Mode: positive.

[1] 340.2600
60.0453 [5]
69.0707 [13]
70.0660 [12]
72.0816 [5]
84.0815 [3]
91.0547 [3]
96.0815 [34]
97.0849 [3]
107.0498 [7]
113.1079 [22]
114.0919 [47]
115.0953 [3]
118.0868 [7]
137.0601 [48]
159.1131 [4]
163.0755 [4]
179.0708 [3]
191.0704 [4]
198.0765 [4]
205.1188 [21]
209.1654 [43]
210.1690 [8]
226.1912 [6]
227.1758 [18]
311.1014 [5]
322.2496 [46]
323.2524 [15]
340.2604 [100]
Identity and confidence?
Mass differences fit H2O to 322.2496. Assigned ions: 322.2496 C18H32N3O2+, 209.1654 C12H21N2O+, 137.0601 C8H9O2+, 114.0919 C6H12NO+, 113.1079 C6H13N2+, 96.0815 C6H10N+. [M+H]+ of C18H33N3O3; a weak lead is O=C1CCCCCNC(=O)CCCCCNC(=O)CCCCCN1 or something close to it. RT = 439 s.
Candidates for C18H33N3O3 [M+H]+, with the chance of each: O=C1CCCCCNC(=O)CCCCCNC(=O)CCCCCN1 42%; none of these 58%

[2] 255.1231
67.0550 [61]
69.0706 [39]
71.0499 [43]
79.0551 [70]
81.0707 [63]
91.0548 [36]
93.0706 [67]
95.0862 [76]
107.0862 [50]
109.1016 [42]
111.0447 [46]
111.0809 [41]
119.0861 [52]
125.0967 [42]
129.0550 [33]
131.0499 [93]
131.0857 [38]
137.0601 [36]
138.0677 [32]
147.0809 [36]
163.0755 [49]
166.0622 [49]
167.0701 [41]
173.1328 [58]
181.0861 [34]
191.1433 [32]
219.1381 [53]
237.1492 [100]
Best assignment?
Mass differences fit C6H10O5 to 93.0706. Fragment formulas: 131.0499 C9H7O+, 95.0862 C7H11+, 93.0706 C7H9+, 81.0707 C6H9+, 79.0551 C6H7+, 67.0550 C5H7+. Likely formula C13H18O5 ([M+H]+, ion C13H19O5+). RT = 439 s

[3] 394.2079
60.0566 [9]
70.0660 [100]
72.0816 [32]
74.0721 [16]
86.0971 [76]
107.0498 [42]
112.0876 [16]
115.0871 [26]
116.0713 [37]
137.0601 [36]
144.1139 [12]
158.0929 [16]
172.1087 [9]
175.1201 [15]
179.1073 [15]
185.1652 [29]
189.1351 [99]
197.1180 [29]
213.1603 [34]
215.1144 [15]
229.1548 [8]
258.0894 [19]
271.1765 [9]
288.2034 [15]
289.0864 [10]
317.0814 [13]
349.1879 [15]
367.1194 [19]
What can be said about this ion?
Mass differences fit CH3NO to 349.1879. Tentative composition C17H32NO9+. This scan alone may not settle the call. RT = 439 s

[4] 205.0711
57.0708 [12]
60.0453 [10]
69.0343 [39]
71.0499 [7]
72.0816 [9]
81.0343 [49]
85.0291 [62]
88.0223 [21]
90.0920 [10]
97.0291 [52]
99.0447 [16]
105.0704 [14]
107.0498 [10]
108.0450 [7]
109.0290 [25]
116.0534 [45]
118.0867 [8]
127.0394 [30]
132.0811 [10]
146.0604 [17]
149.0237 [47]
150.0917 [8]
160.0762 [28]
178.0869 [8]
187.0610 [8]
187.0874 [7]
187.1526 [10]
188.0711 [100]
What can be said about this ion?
Assigned ions: 97.0291 C5H5O2+, 85.0291 C4H5O2+. The ion is C8H13O6+. RT = 439 s

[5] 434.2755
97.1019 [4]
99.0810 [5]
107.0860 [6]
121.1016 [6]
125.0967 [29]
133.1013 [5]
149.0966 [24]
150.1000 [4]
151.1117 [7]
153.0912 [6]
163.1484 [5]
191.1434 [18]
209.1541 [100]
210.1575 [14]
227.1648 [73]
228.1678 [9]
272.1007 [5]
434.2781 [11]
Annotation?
Fragment formulas: 227.1648 C13H23O3+, 209.1541 C13H21O2+, 125.0967 C8H13O+. Likely formula C21H36O8 ([M+NH4]+, ion C21H40NO8+). RT = 439 s

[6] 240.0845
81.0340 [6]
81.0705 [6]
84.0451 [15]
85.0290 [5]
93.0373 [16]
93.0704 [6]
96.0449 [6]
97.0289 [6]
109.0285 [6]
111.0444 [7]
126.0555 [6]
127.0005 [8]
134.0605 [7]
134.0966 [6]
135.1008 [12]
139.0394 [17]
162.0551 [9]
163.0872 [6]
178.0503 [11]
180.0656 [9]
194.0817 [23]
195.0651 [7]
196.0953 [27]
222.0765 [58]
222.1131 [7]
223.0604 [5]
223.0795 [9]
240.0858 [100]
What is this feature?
Mass differences fit CO2 to 196.0953. The ion is C9H15NNaO5+. Another ion of the same compound would help confirm this. RT = 440 s

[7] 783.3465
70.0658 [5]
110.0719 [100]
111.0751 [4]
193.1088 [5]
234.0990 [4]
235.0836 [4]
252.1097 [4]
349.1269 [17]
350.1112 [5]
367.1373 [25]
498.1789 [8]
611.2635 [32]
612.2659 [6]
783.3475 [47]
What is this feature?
Fragment formulas: 611.2635 C25H39N8O8S+, 110.0719 C5H8N3+, 70.0658 C4H8N+. Tentative composition C32H51N10O11S+. RT = 440 s

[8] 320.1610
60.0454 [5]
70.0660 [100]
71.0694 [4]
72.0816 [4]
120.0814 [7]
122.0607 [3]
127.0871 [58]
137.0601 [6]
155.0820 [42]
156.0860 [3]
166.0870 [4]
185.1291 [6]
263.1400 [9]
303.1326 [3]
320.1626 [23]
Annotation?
Main product ions: 127.0871 C6H11N2O+, 70.0660 C4H8N+. [M+H]+ of C16H21N3O4; probably Gly-Pro-Phe, NCC(=O)N1CCCC1C(=O)NC(Cc1ccccc1)C(=O)O or a near isomer. Likely class: Polypeptides. RT = 440 s.
Candidates for C16H21N3O4 [M+H]+, with the chance of each: Gly-Pro-Phe, NCC(=O)N1CCCC1C(=O)NC(Cc1ccccc1)C(=O)O 77%; none of these 23%

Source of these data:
Organism or sample type: Cyrtopodium glutiniferum
Instrument: Q Exactive Plus
Preparation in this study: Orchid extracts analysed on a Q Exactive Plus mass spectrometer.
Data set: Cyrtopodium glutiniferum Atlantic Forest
